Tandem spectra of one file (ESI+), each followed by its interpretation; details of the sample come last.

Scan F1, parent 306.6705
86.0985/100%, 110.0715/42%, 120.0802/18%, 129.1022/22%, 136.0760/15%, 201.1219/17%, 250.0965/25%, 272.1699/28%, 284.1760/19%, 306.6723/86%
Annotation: No confident formula. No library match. Elutes at 2.3 min.

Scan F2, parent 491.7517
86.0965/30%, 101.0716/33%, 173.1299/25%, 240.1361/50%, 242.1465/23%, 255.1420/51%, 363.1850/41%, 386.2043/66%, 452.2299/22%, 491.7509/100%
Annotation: By mass alone: 86.0965 C5H12N+. No confident formula. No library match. Elutes at 2.3 min.

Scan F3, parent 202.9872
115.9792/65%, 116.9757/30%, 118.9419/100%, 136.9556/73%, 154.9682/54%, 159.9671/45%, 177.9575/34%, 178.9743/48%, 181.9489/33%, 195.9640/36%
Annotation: Reads as inorganic or metal-containing ion. Confidence 0.65. Elutes at 15.0 min.

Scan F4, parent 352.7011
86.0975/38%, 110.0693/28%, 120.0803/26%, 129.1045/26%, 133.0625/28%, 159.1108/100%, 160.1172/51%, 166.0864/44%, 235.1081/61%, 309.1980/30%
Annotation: By mass alone: 120.0803 C8H10N+. No confident formula. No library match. Elutes at 2.3 min.

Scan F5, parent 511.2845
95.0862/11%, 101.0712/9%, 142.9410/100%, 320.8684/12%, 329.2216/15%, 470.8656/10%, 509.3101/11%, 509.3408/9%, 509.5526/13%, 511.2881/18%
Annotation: By mass alone: 101.0712 C4H9N2O+, 95.0862 C7H11+. No confident formula. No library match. Elutes at 13.8 min.

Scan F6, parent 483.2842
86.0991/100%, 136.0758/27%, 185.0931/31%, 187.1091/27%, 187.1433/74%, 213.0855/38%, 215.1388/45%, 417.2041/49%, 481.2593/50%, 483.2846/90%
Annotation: By mass alone: 136.0758 C8H10NO+. No confident formula. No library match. Elutes at 2.9 min.

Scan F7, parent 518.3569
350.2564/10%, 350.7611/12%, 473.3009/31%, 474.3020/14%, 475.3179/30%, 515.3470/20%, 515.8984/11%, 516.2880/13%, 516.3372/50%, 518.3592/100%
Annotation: Composition C25H54NNaO6P+; not identified further. Another ion of the same compound would help confirm this. Elutes at 9.6 min.

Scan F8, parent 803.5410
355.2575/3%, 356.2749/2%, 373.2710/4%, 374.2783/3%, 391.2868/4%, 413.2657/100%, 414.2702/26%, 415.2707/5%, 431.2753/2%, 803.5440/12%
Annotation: Composition C48H76NaO8+; not identified further. A better scan would help confirm this. Confidence 0.98. Elutes at 6.4 min.
Annotated peaks: 803.5440 C48H76NaO8+ (precursor); 413.2657 C24H38NaO4+

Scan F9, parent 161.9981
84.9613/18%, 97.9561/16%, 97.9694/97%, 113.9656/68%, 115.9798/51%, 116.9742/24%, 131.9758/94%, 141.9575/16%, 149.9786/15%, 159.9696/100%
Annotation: Reads as inorganic or metal-containing ion. Confidence 0.65. Elutes at 15.0 min.

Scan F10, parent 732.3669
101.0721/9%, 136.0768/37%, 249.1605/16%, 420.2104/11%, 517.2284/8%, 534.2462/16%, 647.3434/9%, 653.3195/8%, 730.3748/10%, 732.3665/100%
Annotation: No confident formula. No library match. Elutes at 3.3 min.

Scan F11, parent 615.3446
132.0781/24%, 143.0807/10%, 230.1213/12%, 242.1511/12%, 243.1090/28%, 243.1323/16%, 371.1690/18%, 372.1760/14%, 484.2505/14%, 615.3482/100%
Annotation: By mass alone: 143.0807 C6H11N2O2+. No confident formula. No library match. Elutes at 2.8 min.

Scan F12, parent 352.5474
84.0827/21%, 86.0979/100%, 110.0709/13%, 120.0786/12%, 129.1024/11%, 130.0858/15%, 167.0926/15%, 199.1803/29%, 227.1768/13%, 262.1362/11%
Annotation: By mass alone: 129.1024 C6H13N2O+, 110.0709 C5H8N3+. No confident formula. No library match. Elutes at 3.2 min.

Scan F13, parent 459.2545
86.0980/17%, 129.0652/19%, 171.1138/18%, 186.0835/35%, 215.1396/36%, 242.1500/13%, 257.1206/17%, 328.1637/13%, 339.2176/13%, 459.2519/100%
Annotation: By mass alone: 129.0652 C5H9N2O2+. No confident formula. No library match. Elutes at 2.0 min.

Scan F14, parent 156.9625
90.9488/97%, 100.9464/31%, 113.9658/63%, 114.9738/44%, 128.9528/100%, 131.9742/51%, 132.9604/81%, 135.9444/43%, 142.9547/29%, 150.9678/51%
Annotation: Reads as inorganic or metal-containing ion. Confidence 0.65. Elutes at 15.0 min.

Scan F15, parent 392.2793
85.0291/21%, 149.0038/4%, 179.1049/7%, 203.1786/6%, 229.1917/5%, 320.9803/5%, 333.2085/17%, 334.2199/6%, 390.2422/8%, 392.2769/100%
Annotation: Best ion formula, uncertain: C23H38NO4+. Elutes at 6.8 min.

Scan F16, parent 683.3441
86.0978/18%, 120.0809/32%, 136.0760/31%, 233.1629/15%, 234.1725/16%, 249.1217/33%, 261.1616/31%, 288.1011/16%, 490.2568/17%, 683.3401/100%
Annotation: By mass alone: 136.0760 C8H10NO+, 120.0809 C8H10N+. No confident formula. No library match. Elutes at 3.4 min.

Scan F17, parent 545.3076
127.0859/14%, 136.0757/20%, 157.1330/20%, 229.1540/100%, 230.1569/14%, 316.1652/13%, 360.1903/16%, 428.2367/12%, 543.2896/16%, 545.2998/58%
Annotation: By mass alone: 136.0757 C8H10NO+. No confident formula. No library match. Elutes at 3.6 min.

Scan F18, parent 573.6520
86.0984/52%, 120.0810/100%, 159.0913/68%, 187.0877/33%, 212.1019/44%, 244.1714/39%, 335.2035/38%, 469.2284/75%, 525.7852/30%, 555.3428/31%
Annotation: By mass alone: 159.0913 C10H11N2+, 120.0810 C8H10N+. No confident formula. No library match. Elutes at 4.2 min.

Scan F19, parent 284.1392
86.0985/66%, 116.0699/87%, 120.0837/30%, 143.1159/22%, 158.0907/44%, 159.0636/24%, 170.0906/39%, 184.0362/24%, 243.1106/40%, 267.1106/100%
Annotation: Best ion formula, uncertain: C16H18N3O2+. Some main peaks are unassigned, so the spectrum may be mixed. Elutes at 2.4 min.

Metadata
Organism: Mus musculus
MS platform: maXis
Study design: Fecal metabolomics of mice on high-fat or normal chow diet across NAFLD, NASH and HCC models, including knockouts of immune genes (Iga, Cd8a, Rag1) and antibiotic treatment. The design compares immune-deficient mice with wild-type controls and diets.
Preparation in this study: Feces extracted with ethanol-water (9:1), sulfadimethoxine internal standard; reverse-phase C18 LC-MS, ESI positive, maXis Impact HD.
Genotype: Iga knockout
Material: feces
Extract: ethanol-water (9:1)
Time: 6 months
Treatment: high-fat diet
Health: T1d, NASH driven HCC, no IgA
Method: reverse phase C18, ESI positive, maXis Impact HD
Strain: C57Bl/6
Antibiotics: none
Project: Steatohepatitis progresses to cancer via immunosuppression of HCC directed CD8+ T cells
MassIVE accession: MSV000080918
